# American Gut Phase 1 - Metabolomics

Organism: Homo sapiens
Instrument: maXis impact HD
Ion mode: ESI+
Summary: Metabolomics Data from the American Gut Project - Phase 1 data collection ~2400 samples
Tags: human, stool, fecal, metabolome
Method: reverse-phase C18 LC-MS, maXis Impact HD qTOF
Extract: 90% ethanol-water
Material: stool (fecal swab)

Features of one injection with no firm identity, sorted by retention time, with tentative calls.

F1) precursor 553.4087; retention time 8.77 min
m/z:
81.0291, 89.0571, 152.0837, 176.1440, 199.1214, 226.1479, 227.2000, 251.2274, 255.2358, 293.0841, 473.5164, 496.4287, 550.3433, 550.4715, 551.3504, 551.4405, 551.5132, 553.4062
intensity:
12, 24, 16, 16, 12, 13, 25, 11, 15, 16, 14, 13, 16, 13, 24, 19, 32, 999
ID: Tentative composition C30H58NaO7+. This scan alone may not settle the call.

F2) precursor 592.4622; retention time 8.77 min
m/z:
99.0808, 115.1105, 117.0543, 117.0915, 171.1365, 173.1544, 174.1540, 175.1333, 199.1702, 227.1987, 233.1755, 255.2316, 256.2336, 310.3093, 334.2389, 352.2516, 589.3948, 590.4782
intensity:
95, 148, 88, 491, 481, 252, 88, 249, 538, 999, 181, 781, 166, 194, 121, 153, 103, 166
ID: Small ions: 117.0915 C6H13O2+, 117.0543 C5H9O3+, 99.0808 C6H11O+.

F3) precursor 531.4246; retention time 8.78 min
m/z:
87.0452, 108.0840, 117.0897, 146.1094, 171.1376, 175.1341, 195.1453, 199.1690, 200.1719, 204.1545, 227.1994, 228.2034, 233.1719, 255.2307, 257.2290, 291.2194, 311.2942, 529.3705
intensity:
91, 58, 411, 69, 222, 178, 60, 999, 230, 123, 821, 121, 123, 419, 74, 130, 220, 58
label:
-, -, -, -, C10H19O2+, -, -, C12H23O2+, -, -, C14H27O2+, -, -, C16H31O2+, -, -, C20H39O2+, -
ID: Tentative composition C30H59O7+. This scan alone may not settle the call. (p = 0.89)

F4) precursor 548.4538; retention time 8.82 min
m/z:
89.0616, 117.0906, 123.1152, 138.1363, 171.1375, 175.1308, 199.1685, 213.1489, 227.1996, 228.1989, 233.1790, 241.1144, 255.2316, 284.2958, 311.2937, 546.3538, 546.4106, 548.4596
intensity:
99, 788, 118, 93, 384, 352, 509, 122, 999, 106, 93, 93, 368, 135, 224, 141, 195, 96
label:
-, C6H13O2+, -, -, C10H19O2+, -, C12H23O2+, C12H21O3+, C14H27O2+, -, -, -, C16H31O2+, C18H38NO+, C20H39O2+, -, -, -
ID: Tentative composition C30H62NO7+. (p = 0.59)

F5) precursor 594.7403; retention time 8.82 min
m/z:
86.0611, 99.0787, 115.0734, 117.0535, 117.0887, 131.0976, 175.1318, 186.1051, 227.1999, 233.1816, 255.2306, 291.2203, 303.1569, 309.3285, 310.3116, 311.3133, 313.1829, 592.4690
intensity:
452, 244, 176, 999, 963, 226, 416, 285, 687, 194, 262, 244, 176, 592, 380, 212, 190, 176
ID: Small ions: 117.0535 C5H9O3+.

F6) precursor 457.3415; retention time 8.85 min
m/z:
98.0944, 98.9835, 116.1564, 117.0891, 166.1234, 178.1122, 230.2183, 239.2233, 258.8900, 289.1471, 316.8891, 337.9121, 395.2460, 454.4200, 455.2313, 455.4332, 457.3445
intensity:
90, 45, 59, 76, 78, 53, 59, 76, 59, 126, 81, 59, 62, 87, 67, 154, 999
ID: Tentative composition C28H45N2O3+. This scan alone may not settle the call.

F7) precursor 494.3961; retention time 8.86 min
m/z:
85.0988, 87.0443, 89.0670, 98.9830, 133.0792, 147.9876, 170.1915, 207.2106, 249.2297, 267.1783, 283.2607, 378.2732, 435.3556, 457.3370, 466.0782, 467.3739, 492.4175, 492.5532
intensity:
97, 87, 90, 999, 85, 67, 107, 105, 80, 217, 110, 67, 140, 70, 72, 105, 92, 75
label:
-, C4H7O2+, -, H4O4P+, -, -, -, C15H27+, -, -, -, -, -, -, -, -, -, -
ID: Tentative composition C26H57NO5P+. This scan alone may not settle the call. (p = 0.79)

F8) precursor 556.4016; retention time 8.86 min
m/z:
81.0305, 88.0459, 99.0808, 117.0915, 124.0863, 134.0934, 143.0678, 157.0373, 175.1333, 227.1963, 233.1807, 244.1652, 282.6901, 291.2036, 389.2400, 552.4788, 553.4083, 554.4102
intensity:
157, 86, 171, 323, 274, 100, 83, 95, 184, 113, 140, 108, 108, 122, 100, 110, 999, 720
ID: Small ions: 124.0863 C6H10N3+, 117.0915 C6H13O2+, 99.0808 C6H11O+.

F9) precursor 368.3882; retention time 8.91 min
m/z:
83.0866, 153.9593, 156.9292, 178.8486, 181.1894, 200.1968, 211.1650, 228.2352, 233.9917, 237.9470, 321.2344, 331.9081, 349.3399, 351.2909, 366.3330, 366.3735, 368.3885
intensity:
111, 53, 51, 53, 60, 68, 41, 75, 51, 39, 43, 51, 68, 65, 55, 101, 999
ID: Tentative composition C24H50NO+. This scan alone may not settle the call.

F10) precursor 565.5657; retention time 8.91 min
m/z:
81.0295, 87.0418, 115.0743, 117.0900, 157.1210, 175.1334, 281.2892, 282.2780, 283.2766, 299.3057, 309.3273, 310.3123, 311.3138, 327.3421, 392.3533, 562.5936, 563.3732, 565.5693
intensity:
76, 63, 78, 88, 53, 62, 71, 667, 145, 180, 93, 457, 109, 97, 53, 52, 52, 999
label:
-, -, C6H11O2+, C6H13O2+, -, -, -, C18H36NO+, -, C18H39N2O+, C20H41N2+, -, -, -, -, -, -, C36H73N2O2+ (precursor)
ID: Likely formula C36H72N2O2 ([M+H]+, ion C36H73N2O2+). (p = 0.82).
Possible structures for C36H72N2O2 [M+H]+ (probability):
  N-[2-(hexadecanoylamino)ethyl]octadecanamide, CCCCCCCCCCCCCCCCCC(=O)NCCNC(=O)CCCCCCCCCCCCCCC, p=0.29
  N-[4-(hexadecanoylamino)butyl]hexadecanamide, CCCCCCCCCCCCCCCC(=O)NCCCCNC(=O)CCCCCCCCCCCCCCC, p=0.12
  none of these, p=0.59

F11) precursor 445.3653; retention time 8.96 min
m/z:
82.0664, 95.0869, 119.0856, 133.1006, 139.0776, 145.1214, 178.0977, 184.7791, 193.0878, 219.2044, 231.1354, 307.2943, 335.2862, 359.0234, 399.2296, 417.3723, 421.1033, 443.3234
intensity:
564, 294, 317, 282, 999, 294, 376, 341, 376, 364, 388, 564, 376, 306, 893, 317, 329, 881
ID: Tentative composition C29H49O3+. This scan alone may not settle the call.

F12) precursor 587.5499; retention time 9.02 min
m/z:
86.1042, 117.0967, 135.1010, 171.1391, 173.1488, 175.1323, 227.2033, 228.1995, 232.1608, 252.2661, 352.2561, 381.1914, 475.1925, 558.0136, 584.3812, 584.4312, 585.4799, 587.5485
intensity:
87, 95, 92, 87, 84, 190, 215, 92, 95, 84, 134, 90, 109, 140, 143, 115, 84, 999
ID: Tentative composition C36H72N2NaO2+. Another ion of the same compound would help confirm this.

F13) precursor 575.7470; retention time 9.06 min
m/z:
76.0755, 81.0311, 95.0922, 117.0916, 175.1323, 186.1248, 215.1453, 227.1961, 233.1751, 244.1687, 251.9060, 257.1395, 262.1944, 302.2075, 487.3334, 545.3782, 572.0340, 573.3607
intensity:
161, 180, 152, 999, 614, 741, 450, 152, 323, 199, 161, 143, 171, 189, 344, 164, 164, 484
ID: Small ions: 117.0916 C6H13O2+, 76.0755 C3H10NO+.

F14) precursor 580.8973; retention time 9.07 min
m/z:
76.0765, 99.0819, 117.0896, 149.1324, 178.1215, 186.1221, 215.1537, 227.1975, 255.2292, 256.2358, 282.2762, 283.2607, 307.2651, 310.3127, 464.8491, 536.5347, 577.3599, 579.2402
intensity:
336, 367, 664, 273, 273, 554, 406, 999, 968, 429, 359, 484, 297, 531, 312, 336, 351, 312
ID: Small ions: 149.1324 C11H17+, 76.0765 C3H10NO+.

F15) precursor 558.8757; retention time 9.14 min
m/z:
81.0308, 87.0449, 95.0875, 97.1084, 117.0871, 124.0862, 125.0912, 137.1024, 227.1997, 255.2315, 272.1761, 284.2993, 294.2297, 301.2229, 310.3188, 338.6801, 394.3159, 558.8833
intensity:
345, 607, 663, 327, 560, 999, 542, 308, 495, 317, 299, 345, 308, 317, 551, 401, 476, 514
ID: Small ions: 124.0862 C6H10N3+, 87.0449 C4H7O2+.

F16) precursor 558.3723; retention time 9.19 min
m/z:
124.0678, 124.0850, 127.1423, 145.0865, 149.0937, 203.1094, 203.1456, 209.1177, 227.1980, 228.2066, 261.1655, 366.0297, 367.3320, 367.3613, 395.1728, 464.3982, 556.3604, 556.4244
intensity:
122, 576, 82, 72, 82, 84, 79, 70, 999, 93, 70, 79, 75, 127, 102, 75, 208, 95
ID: Small ions: 145.0865 C7H13O3+.

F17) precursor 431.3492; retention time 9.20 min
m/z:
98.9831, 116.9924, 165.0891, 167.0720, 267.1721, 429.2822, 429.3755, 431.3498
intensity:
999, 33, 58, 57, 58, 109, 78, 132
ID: Tentative composition C28H47O3+. This scan alone may not settle the call. Much of the strong signal is not assigned to this ion.

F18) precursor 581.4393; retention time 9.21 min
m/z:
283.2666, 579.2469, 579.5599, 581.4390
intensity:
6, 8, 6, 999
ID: Tentative composition C32H62NaO7+. Another ion of the same compound would help confirm this.

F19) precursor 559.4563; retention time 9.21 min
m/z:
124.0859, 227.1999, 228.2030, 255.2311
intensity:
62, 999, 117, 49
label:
-, C14H27O2+, -, C16H31O2+
ID: Ion formula C32H63O7+; adduct and structure open. This scan alone may not settle the call. (p = 0.96)

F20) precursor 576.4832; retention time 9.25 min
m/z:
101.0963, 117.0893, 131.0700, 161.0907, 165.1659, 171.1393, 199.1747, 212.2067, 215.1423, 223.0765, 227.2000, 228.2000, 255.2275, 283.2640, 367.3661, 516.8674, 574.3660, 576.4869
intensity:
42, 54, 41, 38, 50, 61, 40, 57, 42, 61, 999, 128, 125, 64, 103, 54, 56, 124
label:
C6H13O+, -, C6H11O3+, -, -, -, -, -, C15H19O+, -, C14H27O2+, -, -, C18H35O2+, -, -, -, C32H66NO7+ (precursor)
ID: Tentative composition C32H66NO7+. (p = 0.60)

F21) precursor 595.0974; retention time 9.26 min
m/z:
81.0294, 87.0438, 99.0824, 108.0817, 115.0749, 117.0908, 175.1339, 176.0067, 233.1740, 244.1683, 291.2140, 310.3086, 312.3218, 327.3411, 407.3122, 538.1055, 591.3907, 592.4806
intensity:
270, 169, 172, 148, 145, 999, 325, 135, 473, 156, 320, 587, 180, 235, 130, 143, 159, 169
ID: Small ions: 87.0438 C4H7O2+.

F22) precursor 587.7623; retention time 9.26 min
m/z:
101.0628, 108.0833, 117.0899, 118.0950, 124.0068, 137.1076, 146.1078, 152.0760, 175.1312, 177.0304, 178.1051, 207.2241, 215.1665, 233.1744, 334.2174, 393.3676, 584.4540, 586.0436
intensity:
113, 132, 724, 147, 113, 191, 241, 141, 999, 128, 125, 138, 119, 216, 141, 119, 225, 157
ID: Small ions: 137.1076 C8H13N2+.

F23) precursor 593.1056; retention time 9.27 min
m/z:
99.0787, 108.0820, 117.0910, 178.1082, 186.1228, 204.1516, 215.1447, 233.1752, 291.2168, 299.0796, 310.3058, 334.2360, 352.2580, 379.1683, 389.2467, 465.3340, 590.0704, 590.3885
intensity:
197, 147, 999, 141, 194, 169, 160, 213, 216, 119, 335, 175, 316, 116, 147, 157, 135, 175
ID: Small ions: 117.0910 C6H13O2+.

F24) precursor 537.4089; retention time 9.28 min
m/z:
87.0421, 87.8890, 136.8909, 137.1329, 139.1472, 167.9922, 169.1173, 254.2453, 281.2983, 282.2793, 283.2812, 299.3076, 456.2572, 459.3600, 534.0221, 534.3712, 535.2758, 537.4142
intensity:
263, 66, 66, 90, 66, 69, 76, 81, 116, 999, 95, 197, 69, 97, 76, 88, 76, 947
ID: Small ions: 139.1472 C10H19+, 137.1329 C10H17+.

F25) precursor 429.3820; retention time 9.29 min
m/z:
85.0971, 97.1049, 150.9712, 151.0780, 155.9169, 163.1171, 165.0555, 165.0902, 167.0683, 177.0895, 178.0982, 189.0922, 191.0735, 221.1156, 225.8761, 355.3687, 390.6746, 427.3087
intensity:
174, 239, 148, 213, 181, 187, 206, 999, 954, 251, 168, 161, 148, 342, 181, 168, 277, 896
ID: Unknown.
